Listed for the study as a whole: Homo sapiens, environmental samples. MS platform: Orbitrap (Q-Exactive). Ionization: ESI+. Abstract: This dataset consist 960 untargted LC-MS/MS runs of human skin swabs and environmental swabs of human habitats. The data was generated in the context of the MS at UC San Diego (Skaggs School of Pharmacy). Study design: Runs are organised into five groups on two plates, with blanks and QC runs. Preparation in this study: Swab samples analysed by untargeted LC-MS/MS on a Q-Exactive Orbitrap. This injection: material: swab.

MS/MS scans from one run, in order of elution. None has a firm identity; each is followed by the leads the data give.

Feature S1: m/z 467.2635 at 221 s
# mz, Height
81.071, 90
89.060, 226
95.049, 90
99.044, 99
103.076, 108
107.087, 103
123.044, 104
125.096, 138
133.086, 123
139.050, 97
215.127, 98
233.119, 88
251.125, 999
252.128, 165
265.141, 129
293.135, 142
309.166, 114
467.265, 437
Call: Best ion formula, uncertain: C25H39O8+. This scan alone may not settle the call.

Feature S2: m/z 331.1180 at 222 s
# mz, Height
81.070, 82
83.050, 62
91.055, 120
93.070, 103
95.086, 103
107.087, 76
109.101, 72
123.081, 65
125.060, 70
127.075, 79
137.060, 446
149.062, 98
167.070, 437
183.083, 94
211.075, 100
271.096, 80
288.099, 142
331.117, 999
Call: Ion C18H19O6+, likely [M+H]+ of C18H18O6; structure open.
Assigned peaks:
  m/z 81.070 C6H9+
  m/z 83.050 C5H7O+
  m/z 91.055 C7H7+
  m/z 93.070 C7H9+
  m/z 95.086 C7H11+
  m/z 109.101 C8H13+
  m/z 123.081 C8H11O+
  m/z 125.060 C7H9O2+
  m/z 127.075 C7H11O2+
  m/z 137.060 C8H9O2+
  m/z 167.070 C9H11O3+
  m/z 211.075 C14H11O2+
  m/z 271.096 C16H15O4+ (C2H4O2 lost)
  m/z 288.099 C16H16O5+•
  m/z 331.117 C18H19O6+ precursor

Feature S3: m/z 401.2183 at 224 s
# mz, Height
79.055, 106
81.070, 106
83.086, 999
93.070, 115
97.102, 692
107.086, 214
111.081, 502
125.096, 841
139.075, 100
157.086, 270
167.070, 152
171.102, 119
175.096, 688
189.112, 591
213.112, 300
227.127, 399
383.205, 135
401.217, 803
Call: Ion C20H33O8+, likely [M+H]+ of C20H32O8; structure open. This scan alone may not settle the call.
Assigned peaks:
  m/z 79.055 C6H7+
  m/z 81.070 C6H9+
  m/z 83.086 C6H11+
  m/z 93.070 C7H9+
  m/z 97.102 C7H13+
  m/z 107.086 C8H11+
  m/z 111.081 C7H11O+
  m/z 125.096 C8H13O+
  m/z 139.075 C8H11O2+
  m/z 157.086 C8H13O3+
  m/z 167.070 C9H11O3+
  m/z 171.102 C9H15O3+
  m/z 175.096 C8H15O4+
  m/z 189.112 C9H17O4+
  m/z 213.112 C11H17O4+
  m/z 227.127 C12H19O4+
  m/z 383.205 C20H31O7+ (H2O lost)
  m/z 401.217 C20H33O8+ precursor
Ranked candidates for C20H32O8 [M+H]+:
  (AA-BD)2 cylic, O=C1CCCCC(=O)OCCCCOC(=O)CCCCC(=O)OCCCCO1 0.36
  not listed 0.64

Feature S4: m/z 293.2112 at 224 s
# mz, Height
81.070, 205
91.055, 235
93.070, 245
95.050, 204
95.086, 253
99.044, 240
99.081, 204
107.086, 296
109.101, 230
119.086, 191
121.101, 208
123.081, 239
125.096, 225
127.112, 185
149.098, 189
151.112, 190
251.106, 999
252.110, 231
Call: Ion C18H29O3+, likely [M+H]+ of C18H28O3; structure open.
Assigned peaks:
  m/z 81.070 C6H9+
  m/z 91.055 C7H7+
  m/z 93.070 C7H9+
  m/z 95.050 C6H7O+
  m/z 95.086 C7H11+
  m/z 99.044 C5H7O2+
  m/z 99.081 C6H11O+
  m/z 107.086 C8H11+
  m/z 109.101 C8H13+
  m/z 119.086 C9H11+
  m/z 121.101 C9H13+
  m/z 123.081 C8H11O+
  m/z 125.096 C8H13O+
  m/z 127.112 C8H15O+
  m/z 151.112 C10H15O+

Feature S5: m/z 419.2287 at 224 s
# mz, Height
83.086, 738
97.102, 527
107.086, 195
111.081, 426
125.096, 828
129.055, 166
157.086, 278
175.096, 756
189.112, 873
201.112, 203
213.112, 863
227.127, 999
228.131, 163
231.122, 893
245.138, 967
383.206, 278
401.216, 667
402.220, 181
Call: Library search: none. Formula candidates: C20H35O9+ 0.59; C21H31N4O5+ 0.41. The first would be C20H34O9 as [M+H]+. If C20H35O9+: fragments: 401.216 C20H33O8+, 383.206 C20H31O7+, 245.138 C12H21O5+, 231.122 C11H19O5+, 227.127 C12H19O4+, 213.112 C11H17O4+, 201.112 C10H17O4+, 189.112 C9H17O4+, 175.096 C8H15O4+, 157.086 C8H13O3+, 129.055 C6H9O3+, 125.096 C8H13O+, 111.081 C7H11O+, 107.086 C8H11+, 97.102 C7H13+, 83.086 C6H11+.

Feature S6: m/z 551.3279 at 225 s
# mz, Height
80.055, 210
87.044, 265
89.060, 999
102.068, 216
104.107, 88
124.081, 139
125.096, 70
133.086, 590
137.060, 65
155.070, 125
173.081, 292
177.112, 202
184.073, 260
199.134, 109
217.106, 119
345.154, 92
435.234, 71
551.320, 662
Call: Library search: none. Formula: undetermined. Low-mass fragments fit 125.096 C8H13O+, 104.107 C5H14NO+, 89.060 C4H9O2+, 87.044 C4H7O2+. Possible markers: 89.060 (polyethylene glycol unit).

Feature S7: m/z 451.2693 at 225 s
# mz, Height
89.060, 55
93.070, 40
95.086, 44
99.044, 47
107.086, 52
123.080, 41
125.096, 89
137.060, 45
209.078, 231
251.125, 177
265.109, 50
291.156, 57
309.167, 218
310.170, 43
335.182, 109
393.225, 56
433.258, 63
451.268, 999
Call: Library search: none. Formula: undetermined. Mass differences fit H2O to 433.258. Low-mass fragments fit 125.096 C8H13O+, 123.080 C8H11O+, 107.086 C8H11+, 99.044 C5H7O2+, 95.086 C7H11+, 93.070 C7H9+, 89.060 C4H9O2+. Possible markers: 89.060 (polyethylene glycol unit).

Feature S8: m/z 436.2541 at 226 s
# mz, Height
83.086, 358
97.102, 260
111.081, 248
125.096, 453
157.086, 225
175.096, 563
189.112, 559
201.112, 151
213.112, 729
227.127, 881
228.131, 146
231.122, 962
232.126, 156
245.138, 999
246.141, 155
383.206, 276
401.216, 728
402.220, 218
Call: Best ion formula, uncertain: C20H38NO9+.
Assigned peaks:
  m/z 83.086 C6H11+
  m/z 97.102 C7H13+
  m/z 111.081 C7H11O+
  m/z 125.096 C8H13O+
  m/z 157.086 C8H13O3+
  m/z 175.096 C8H15O4+
  m/z 189.112 C9H17O4+
  m/z 201.112 C10H17O4+
  m/z 213.112 C11H17O4+
  m/z 227.127 C12H19O4+
  m/z 231.122 C11H19O5+
  m/z 245.138 C12H21O5+
  m/z 383.206 C20H31O7+ (2 H2O + NH3 lost)
  m/z 401.216 C20H33O8+ (H2O + NH3 lost)

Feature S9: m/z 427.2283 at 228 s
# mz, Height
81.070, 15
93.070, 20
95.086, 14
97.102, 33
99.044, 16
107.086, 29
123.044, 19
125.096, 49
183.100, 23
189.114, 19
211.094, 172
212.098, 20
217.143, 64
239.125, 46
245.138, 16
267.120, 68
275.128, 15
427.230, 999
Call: Best ion formula, uncertain: C20H36NaO8+.
Assigned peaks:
  m/z 81.070 C6H9+
  m/z 93.070 C7H9+
  m/z 95.086 C7H11+
  m/z 97.102 C7H13+
  m/z 99.044 C5H7O2+
  m/z 107.086 C8H11+
  m/z 123.044 C7H7O2+
  m/z 125.096 C8H13O+
  m/z 183.100 C8H16NaO3+
  m/z 211.094 C9H16NaO4+
  m/z 217.143 C11H21O4+
  m/z 239.125 C11H20NaO4+
  m/z 245.138 C12H21O5+
  m/z 267.120 C12H20NaO5+
  m/z 427.230 C20H36NaO8+ precursor

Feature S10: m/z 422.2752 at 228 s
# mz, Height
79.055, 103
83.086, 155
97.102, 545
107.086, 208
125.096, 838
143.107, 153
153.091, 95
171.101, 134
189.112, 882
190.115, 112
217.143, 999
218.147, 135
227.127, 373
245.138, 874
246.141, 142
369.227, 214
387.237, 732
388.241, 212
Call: Best ion formula, uncertain: C20H40NO8+.
Assigned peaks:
  m/z 79.055 C6H7+
  m/z 83.086 C6H11+
  m/z 97.102 C7H13+
  m/z 107.086 C8H11+
  m/z 125.096 C8H13O+
  m/z 143.107 C8H15O2+
  m/z 153.091 C9H13O2+
  m/z 171.101 C9H15O3+
  m/z 189.112 C9H17O4+
  m/z 217.143 C11H21O4+
  m/z 227.127 C12H19O4+
  m/z 245.138 C12H21O5+
  m/z 369.227 C20H33O6+ (2 H2O + NH3 lost)
  m/z 387.237 C20H35O7+ (H2O + NH3 lost)

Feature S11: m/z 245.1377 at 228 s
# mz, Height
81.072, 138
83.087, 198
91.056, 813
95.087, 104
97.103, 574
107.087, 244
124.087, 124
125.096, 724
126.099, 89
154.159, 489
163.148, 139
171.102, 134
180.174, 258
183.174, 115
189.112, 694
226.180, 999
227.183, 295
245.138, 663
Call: Best ion formula, uncertain: C12H21O5+. This scan alone may not settle the call. Much of the strong signal is not assigned to this ion.

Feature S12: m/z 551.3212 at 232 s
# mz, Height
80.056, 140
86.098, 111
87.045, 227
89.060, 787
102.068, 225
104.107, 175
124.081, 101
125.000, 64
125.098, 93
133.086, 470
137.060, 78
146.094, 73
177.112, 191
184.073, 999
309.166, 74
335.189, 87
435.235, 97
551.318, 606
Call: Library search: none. Formula: undetermined. Low-mass fragments fit 104.107 C5H14NO+, 89.060 C4H9O2+, 87.045 C4H7O2+. Possible markers: 104.107 (choline), 89.060 (polyethylene glycol unit).

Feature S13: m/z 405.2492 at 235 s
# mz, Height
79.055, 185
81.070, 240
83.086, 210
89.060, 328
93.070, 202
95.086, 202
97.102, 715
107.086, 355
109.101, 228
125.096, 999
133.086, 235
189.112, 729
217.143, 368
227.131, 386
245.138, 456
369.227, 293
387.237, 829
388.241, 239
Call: Best ion formula, uncertain: C20H37O8+.
Assigned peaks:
  m/z 79.055 C6H7+
  m/z 81.070 C6H9+
  m/z 83.086 C6H11+
  m/z 89.060 C4H9O2+
  m/z 93.070 C7H9+
  m/z 95.086 C7H11+
  m/z 97.102 C7H13+
  m/z 107.086 C8H11+
  m/z 109.101 C8H13+
  m/z 125.096 C8H13O+
  m/z 189.112 C9H17O4+
  m/z 217.143 C11H21O4+
  m/z 245.138 C12H21O5+
  m/z 369.227 C20H33O6+ (2 H2O lost)
  m/z 387.237 C20H35O7+ (H2O lost)

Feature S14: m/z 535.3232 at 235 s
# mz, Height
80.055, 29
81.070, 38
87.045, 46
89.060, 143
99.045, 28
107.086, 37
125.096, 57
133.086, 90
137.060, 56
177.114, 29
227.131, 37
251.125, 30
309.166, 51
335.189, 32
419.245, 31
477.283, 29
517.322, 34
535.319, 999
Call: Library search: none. Formula: undetermined. Low-mass fragments fit 125.096 C8H13O+, 107.086 C8H11+, 99.045 C5H7O2+, 89.060 C4H9O2+, 87.045 C4H7O2+, 81.070 C6H9+. Possible markers: 89.060 (polyethylene glycol unit).

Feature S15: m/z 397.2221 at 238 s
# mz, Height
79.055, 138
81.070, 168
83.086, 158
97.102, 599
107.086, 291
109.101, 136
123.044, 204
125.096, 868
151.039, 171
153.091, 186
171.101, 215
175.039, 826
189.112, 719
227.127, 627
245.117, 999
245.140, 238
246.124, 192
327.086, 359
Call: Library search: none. Formula: undetermined. Low-mass fragments fit 125.096 C8H13O+, 123.044 C7H7O2+, 109.101 C8H13+, 107.086 C8H11+, 97.102 C7H13+, 83.086 C6H11+, 81.070 C6H9+, 79.055 C6H7+.

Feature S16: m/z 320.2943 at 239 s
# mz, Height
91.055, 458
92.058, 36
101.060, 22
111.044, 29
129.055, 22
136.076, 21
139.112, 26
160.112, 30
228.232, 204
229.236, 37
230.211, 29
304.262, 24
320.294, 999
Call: Ion C21H38NO+, likely [M]+ of C21H38NO; structure open. This scan alone may not settle the call.
Assigned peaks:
  m/z 91.055 C7H7+
  m/z 136.076 C8H10NO+
  m/z 139.112 C9H15O+
  m/z 160.112 C11H14N+
  m/z 228.232 C14H30NO+ (C7H8 lost)
  m/z 320.294 C21H38NO+ precursor
Ranked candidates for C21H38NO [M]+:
  benzyl-(2-hydroxydodecyl)-dimethylazanium, CCCCCCCCCCC(O)C[N+](C)(C)Cc1ccccc1 0.12
  not listed 0.88

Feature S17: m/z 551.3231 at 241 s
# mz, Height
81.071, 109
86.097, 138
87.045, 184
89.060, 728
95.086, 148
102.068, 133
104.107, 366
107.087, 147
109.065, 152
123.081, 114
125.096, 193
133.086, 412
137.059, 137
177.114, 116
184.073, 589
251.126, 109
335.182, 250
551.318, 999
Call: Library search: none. Formula: undetermined. Low-mass fragments fit 125.096 C8H13O+, 123.081 C8H11O+, 109.065 C7H9O+, 104.107 C5H14NO+, 95.086 C7H11+, 89.060 C4H9O2+, 87.045 C4H7O2+, 86.097 C5H12N+, 81.071 C6H9+. Possible markers: 104.107 (choline), 89.060 (polyethylene glycol unit).

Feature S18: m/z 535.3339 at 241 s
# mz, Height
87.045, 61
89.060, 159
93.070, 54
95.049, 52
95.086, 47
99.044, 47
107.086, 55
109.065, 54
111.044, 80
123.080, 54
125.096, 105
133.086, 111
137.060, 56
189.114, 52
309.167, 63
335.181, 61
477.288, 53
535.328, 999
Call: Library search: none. Formula: undetermined. Low-mass fragments fit 125.096 C8H13O+, 123.080 C8H11O+, 111.044 C6H7O2+, 109.065 C7H9O+, 107.086 C8H11+, 99.044 C5H7O2+, 95.086 C7H11+, 95.049 C6H7O+, 93.070 C7H9+, 89.060 C4H9O2+, 87.045 C4H7O2+. Possible markers: 89.060 (polyethylene glycol unit).

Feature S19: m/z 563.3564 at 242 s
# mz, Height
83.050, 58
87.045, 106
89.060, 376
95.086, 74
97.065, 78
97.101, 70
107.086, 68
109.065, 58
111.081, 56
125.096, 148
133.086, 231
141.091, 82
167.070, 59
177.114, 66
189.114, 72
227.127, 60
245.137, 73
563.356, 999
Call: Best ion formula, uncertain: C30H52NaO8+. Another ion of the same compound would help confirm this.
Assigned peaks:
  m/z 83.050 C5H7O+
  m/z 87.045 C4H7O2+
  m/z 95.086 C7H11+
  m/z 97.065 C6H9O+
  m/z 97.101 C7H13+
  m/z 107.086 C8H11+
  m/z 109.065 C7H9O+
  m/z 111.081 C7H11O+
  m/z 125.096 C8H13O+
  m/z 141.091 C8H13O2+
  m/z 167.070 C9H11O3+
  m/z 245.137 C10H22NaO5+
  m/z 563.356 C30H52NaO8+ precursor

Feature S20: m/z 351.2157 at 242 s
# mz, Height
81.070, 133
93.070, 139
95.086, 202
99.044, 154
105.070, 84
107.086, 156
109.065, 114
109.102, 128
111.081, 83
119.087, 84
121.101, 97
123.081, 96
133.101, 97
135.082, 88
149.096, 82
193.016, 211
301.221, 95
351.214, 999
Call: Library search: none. Formula: undetermined. Low-mass fragments fit 149.096 C10H13O+, 123.081 C8H11O+, 121.101 C9H13+, 111.081 C7H11O+, 109.102 C8H13+, 109.065 C7H9O+, 107.086 C8H11+, 105.070 C8H9+, 99.044 C5H7O2+, 95.086 C7H11+, 93.070 C7H9+, 81.070 C6H9+.

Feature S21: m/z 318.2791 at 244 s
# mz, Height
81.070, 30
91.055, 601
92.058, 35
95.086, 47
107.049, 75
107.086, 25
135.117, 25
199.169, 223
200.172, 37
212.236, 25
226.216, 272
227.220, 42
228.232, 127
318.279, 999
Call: Best ion formula, uncertain: C21H36NO+.
Assigned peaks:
  m/z 81.070 C6H9+
  m/z 91.055 C7H7+
  m/z 95.086 C7H11+
  m/z 107.049 C7H7O+
  m/z 107.086 C8H11+
  m/z 135.117 C10H15+
  m/z 226.216 C14H28NO+ (C7H8 lost)
  m/z 228.232 C14H30NO+ (C7H6 lost)
  m/z 318.279 C21H36NO+ precursor

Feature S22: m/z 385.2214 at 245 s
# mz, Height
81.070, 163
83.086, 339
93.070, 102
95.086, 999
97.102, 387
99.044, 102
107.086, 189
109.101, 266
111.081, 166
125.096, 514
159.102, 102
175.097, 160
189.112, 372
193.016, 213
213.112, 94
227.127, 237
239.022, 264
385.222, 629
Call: Best ion formula, uncertain: C20H33O7+. Another ion of the same compound would help confirm this.
Assigned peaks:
  m/z 81.070 C6H9+
  m/z 83.086 C6H11+
  m/z 93.070 C7H9+
  m/z 95.086 C7H11+
  m/z 97.102 C7H13+
  m/z 99.044 C5H7O2+
  m/z 107.086 C8H11+
  m/z 109.101 C8H13+
  m/z 111.081 C7H11O+
  m/z 125.096 C8H13O+
  m/z 159.102 C8H15O3+
  m/z 175.097 C8H15O4+
  m/z 189.112 C9H17O4+
  m/z 213.112 C11H17O4+
  m/z 227.127 C12H19O4+
  m/z 385.222 C20H33O7+ precursor

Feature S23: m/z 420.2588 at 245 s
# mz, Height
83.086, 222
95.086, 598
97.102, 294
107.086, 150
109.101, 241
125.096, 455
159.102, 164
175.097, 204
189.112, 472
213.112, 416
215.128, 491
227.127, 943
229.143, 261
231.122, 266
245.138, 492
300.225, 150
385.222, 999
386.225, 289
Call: Best ion formula, uncertain: C20H38NO8+.
Assigned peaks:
  m/z 83.086 C6H11+
  m/z 95.086 C7H11+
  m/z 97.102 C7H13+
  m/z 107.086 C8H11+
  m/z 109.101 C8H13+
  m/z 125.096 C8H13O+
  m/z 159.102 C8H15O3+
  m/z 175.097 C8H15O4+
  m/z 189.112 C9H17O4+
  m/z 213.112 C11H17O4+
  m/z 215.128 C11H19O4+
  m/z 227.127 C12H19O4+
  m/z 229.143 C12H21O4+
  m/z 231.122 C11H19O5+
  m/z 245.138 C12H21O5+
  m/z 385.222 C20H33O7+ (H2O + NH3 lost)

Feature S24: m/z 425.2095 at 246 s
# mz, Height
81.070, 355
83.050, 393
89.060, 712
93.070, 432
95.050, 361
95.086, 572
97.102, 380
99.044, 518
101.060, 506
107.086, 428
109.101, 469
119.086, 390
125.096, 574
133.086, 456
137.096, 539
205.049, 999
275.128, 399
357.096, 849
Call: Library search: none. Formula: undetermined. Low-mass fragments fit 137.096 C9H13O+, 125.096 C8H13O+, 119.086 C9H11+, 109.101 C8H13+, 107.086 C8H11+, 101.060 C5H9O2+, 99.044 C5H7O2+, 97.102 C7H13+, 95.086 C7H11+, 95.050 C6H7O+, 93.070 C7H9+, 89.060 C4H9O2+, 83.050 C5H7O+, 81.070 C6H9+. Possible markers: 89.060 (polyethylene glycol unit).

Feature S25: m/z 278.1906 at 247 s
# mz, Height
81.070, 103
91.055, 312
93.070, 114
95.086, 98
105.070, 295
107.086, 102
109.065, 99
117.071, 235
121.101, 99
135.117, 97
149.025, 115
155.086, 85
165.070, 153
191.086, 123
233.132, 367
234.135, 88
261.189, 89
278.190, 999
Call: Best ion formula, uncertain: C20H24N+.
Assigned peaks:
  m/z 81.070 C6H9+
  m/z 91.055 C7H7+
  m/z 93.070 C7H9+
  m/z 95.086 C7H11+
  m/z 105.070 C8H9+
  m/z 107.086 C8H11+
  m/z 121.101 C9H13+
  m/z 135.117 C10H15+
  m/z 155.086 C12H11+
  m/z 165.070 C13H9+
  m/z 191.086 C15H11+ (C5H13N lost)
  m/z 233.132 C18H17+ (C2H7N lost)
  m/z 278.190 C20H24N+ precursor
